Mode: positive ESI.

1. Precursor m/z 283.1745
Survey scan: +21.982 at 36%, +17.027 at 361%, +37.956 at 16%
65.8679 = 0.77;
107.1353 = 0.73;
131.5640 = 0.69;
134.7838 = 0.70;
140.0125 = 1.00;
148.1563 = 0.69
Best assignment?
Ion formula probably C12H27O7+. A better scan would help confirm this. Some main peaks are unassigned, so the spectrum may be mixed. RT = 10.3 min Collision energy 50.

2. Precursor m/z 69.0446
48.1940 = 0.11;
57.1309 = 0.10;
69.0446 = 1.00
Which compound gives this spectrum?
Composition C3H5N2+; not identified further. Possibly formed in the source. RT = 9.8 min Collision energy 50.

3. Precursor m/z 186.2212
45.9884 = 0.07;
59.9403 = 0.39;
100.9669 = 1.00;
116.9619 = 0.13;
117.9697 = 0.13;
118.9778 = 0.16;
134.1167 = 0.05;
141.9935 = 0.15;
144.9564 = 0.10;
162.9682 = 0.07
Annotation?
Ion formula probably C12H28N+. This spectrum alone may not be enough to confirm it. Some main peaks are unassigned, so the spectrum may be mixed. The spectrum may be mixed. RT = 10.5 min Collision energy 50.

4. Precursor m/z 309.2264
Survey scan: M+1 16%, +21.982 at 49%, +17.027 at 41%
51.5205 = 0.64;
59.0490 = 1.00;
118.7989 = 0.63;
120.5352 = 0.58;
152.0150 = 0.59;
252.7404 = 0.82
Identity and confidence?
Ion formula probably C15H33O6+. A better scan would help confirm this. Some main peaks are unassigned, so the spectrum may be mixed. RT = 10.0 min Collision energy 50.

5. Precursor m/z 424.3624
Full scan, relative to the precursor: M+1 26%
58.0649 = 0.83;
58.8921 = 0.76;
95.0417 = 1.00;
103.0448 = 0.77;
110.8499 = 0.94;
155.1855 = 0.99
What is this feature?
Ion formula probably C22H50NO6+. A better scan would help confirm this. Some main peaks are unassigned, so the spectrum may be mixed. RT = 10.5 min Collision energy 50.

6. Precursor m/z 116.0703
44.0494 = 0.17 [C2H6N+ (loss of C3H4O2)];
47.9480 = 0.16;
54.0241 = 0.14;
70.0650 = 0.94 [C4H8N+ pyrrolinium (proline/pyrrolidine immonium)];
72.0807 = 1.00 [C4H10N+ (loss of CO2)];
73.0842 = 0.28;
98.0969 = 0.17;
116.0706 = 0.33 [precursor]
What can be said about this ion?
[M+H]+ of C5H9NO2, probably Proline, O=C(O)C1CCCN1. (p = 0.88) The spectrum may be mixed. RT = 10.5 min Collision energy 50.
Structure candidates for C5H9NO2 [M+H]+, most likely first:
  Proline, O=C(O)C1CCCN1: 88%
  something else: 12%

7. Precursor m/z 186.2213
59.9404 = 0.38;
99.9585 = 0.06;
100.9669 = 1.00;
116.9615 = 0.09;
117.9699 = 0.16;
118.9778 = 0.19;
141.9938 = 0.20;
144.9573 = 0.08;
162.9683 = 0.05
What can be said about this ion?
Ion formula probably C12H28N+. This spectrum alone may not be enough to confirm it. Some main peaks are unassigned, so the spectrum may be mixed. The spectrum may be mixed. RT = 9.9 min Collision energy 50.

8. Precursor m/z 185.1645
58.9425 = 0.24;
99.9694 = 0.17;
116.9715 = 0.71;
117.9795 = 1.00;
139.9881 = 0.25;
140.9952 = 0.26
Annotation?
Composition C10H21N2O+; not identified further. Another ion of the same compound would help confirm this. Some main peaks are unassigned, so the spectrum may be mixed. The spectrum may be mixed. RT = 10.2 min Collision energy 50.

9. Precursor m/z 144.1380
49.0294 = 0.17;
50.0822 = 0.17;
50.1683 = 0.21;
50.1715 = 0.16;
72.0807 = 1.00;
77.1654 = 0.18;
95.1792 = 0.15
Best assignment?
Composition C8H18NO+; not identified further. A better scan would help confirm this. Some main peaks are unassigned, so the spectrum may be mixed. The spectrum may be mixed. RT = 9.8 min Collision energy 50.

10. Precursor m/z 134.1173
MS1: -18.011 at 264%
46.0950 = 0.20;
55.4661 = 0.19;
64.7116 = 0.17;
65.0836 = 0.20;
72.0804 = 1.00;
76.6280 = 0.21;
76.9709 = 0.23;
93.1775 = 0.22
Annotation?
Ion C6H16NO2+, likely [M+H]+ of C6H15NO2; structure open. Some main peaks are unassigned, so the spectrum may be mixed. RT = 9.8 min Collision energy 50.

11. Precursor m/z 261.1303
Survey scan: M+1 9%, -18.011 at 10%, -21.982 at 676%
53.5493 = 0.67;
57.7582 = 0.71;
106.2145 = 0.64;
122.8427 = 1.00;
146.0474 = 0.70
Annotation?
Composition C10H22NaO6+; not identified further. Another ion of the same compound would help confirm this. Some main peaks are unassigned, so the spectrum may be mixed. RT = 9.8 min Collision energy 50.

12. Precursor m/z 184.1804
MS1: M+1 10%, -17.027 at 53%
62.2662 = 0.31;
62.8035 = 0.34;
72.0809 = 1.00 [C4H10N+ (loss of C6H12N2)];
113.1074 = 0.91 [C6H13N2+ (loss of C4H9N)];
163.5910 = 0.30;
170.5983 = 0.37
Which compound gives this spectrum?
Composition C10H22N3+; not identified further. (p = 1.00). RT = 9.9 min Collision energy 50.

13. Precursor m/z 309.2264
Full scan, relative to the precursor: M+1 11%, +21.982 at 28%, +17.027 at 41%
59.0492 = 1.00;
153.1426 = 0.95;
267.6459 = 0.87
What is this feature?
Ion formula probably C15H33O6+. A better scan would help confirm this. Some main peaks are unassigned, so the spectrum may be mixed. RT = 10.5 min Collision energy 50.

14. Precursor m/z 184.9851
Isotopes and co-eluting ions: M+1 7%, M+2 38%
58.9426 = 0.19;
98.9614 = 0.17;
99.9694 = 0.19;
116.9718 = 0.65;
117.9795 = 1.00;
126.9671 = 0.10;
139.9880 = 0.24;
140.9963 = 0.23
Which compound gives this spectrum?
Likely inorganic or metal-containing ion. (p = 0.80). RT = 10.4 min Collision energy 50.

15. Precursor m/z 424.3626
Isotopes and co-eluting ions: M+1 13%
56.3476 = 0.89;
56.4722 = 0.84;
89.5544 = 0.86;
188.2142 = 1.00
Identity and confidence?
Ion formula probably C22H50NO6+. A better scan would help confirm this. Some main peaks are unassigned, so the spectrum may be mixed. RT = 10.2 min Collision energy 50.

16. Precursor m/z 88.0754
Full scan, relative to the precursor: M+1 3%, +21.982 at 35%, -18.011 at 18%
43.0179 = 0.23 [C2H3O+ (loss of C2H7N)];
70.0650 = 0.50 [C4H8N+ (loss of H2O)];
88.0755 = 1.00 [precursor]
What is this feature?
Ion C4H10NO+, likely [M+H]+ of C4H9NO; structure open. (p = 0.88). RT = 10.3 min Collision energy 50.
Structure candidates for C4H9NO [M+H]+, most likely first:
  Dimethylacetamide, CC(=O)N(C)C: 24%
  3-aminobutan-2-one, CC(=O)C(C)N: 7%
  pyrrolidin-3-ol, OC1CCNC1: 4%
  2-(1-Aziridinyl)ethanol, OCCN1CC1: 3%
  something else: 62%

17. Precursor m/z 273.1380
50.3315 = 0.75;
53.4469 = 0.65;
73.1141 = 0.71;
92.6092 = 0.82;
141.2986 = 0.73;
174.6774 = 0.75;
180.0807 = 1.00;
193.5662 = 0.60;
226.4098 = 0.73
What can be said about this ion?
Composition C19H17N2+; not identified further. A better scan would help confirm this. Some main peaks are unassigned, so the spectrum may be mixed. The spectrum may be mixed. RT = 10.5 min Collision energy 50.

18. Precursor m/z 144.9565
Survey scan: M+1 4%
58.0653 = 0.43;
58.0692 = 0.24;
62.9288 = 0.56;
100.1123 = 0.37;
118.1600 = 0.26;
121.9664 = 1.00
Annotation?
Likely inorganic or metal-containing ion. (p = 0.80). RT = 10.4 min Collision energy 50.

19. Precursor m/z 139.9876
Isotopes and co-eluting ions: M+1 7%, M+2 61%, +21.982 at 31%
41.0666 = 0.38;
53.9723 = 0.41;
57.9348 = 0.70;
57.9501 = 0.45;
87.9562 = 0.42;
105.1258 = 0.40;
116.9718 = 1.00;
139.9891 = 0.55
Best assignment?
Likely inorganic or metal-containing ion. (p = 0.65). RT = 10.0 min Collision energy 50.

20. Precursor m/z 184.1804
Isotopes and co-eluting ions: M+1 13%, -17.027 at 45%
72.0806 = 0.81 [C4H10N+ (loss of C6H12N2)];
98.0966 = 0.43 [C6H12N+ (loss of C4H10N2)];
113.1075 = 1.00 [C6H13N2+ (loss of C4H9N)];
165.0683 = 0.35
Which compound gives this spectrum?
Ion C10H22N3+, likely [M+H]+ of C10H21N3; structure open. (p = 0.78). RT = 10.5 min Collision energy 50.

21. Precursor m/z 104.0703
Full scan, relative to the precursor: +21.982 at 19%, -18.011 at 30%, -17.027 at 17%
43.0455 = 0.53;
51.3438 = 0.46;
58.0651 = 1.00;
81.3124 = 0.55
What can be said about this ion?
Composition C4H10NO2+; not identified further. A better scan would help confirm this. RT = 10.5 min Collision energy 50.

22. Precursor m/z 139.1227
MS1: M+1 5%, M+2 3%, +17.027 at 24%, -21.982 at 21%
42.0340 = 0.04 [C2H4N+ (loss of C6H11N)];
92.1103 = 0.12;
97.0760 = 0.04 [C5H9N2+ (loss of C3H6)];
98.0964 = 0.06 [C6H12N+ (loss of C2H3N)];
111.0916 = 0.10 [C6H11N2+ (loss of C2H4)];
121.0403 = 0.06;
139.1228 = 1.00 [precursor]
Annotation?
Composition C8H15N2+; not identified further. (p = 0.94). RT = 10.5 min Collision energy 50.

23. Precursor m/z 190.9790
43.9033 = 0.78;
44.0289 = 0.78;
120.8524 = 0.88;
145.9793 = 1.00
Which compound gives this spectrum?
Likely inorganic or metal-containing ion. (p = 0.65). RT = 10.3 min Collision energy 50.

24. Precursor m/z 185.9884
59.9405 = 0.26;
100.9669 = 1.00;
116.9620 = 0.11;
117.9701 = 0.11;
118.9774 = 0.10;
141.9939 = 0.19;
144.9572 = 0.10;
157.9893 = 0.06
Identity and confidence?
Likely inorganic or metal-containing ion. (p = 0.80) The spectrum may be mixed. RT = 9.9 min Collision energy 50.

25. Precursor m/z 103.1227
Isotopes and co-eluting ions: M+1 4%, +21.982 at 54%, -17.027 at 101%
58.0650 = 0.64 [C3H8N+ (loss of C2H7N)];
59.1383 = 0.23;
77.6027 = 0.23;
86.0965 = 1.00 [C5H12N+ (loss of NH3)];
89.4170 = 0.21;
89.7275 = 0.20
Annotation?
Ion C5H15N2+, likely [M+H]+ of C5H14N2; structure open. (p = 0.99). RT = 9.8 min Collision energy 50.
Structure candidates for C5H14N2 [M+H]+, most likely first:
  Dimethylaminopropylamine, CN(C)CCCN: 33%
  N'-ethylpropane-1,3-diamine, CCNCCCN: 4%
  something else: 63%

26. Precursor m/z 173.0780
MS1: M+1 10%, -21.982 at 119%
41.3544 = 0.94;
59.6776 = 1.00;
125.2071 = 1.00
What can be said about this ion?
Composition C6H14NaO4+; not identified further. Another ion of the same compound would help confirm this. Some main peaks are unassigned, so the spectrum may be mixed. RT = 10.5 min Collision energy 50.

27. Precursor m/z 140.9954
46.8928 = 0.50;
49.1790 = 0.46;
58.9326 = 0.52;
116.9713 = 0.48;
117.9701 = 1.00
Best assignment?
Likely inorganic or metal-containing ion. A better scan would help confirm this. (p = 0.78) The spectrum may be mixed. RT = 10.5 min Collision energy 50.

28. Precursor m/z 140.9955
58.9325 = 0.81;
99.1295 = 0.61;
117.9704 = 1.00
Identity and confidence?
Likely inorganic or metal-containing ion. A better scan would help confirm this. (p = 0.78) The spectrum may be mixed. RT = 9.9 min Collision energy 50.

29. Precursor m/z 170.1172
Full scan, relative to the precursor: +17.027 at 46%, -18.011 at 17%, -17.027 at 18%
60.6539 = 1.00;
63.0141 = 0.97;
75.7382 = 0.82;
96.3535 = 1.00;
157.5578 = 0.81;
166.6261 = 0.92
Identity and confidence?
Ion formula probably C9H16NO2+. A better scan would help confirm this. Some main peaks are unassigned, so the spectrum may be mixed. RT = 10.5 min Collision energy 50.

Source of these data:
Instrument: Thermo Orbitrap Exploris 240
Run type: blank
Project: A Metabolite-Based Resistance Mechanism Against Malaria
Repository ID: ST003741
